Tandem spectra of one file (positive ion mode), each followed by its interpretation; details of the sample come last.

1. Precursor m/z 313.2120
97.0681 (I=17)
98.0601 (I=45) <C5H8NO+>
110.0236 (I=20) <C5H4NO2+>
123.0427 (I=15)
139.1104 (I=15) <C9H15O+>
165.0649 (I=74) <C8H9N2O2+>
166.0500 (I=100) <C8H8NO3+>
168.0644 (I=25) <C8H10NO3+>
181.0842 (I=15) <C10H13O3+>
183.0748 (I=41) <C8H11N2O3+>
184.0598 (I=19) <C8H10NO4+>
186.0750 (I=38) <C8H12NO4+>
201.0870 (I=29) <C8H13N2O4+>
278.1765 (I=19)
Best ion formula, uncertain: C16H29N2O4+. (p = 0.67). Eluted at 4.1 min.

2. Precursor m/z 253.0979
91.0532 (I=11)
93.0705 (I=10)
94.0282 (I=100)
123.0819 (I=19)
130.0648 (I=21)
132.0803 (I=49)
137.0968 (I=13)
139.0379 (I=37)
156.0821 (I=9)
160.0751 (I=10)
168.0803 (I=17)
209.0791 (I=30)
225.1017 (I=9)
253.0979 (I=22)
By mass alone: 132.0803 C9H10N+, 130.0648 C9H8N+, 94.0282 C5H4NO+, 91.0532 C7H7+. Often a marker: 130.0648 (indole methylene); isomers are possible. Eluted at 4.1 min.

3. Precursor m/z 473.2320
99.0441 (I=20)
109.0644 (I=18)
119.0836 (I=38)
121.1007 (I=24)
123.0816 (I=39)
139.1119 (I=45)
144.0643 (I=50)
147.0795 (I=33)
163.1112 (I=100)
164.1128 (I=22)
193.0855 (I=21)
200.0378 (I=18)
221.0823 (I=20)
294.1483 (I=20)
By mass alone: 163.1112 C11H15O+, 144.0643 C6H10NO3+, 121.1007 C9H13+, 109.0644 C7H9O+, 99.0441 C5H7O2+. Eluted at 4.1 min.

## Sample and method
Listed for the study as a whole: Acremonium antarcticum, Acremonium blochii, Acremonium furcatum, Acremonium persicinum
Acquired on: impact HD
Study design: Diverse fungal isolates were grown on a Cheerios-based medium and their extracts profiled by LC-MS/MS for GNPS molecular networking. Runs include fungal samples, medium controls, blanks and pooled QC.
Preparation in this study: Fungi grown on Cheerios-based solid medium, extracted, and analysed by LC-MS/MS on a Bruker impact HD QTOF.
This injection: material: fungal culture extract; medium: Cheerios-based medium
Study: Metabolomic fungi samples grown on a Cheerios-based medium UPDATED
Tags: Metabolomic, fungi, Microbes, Cheerios
Repository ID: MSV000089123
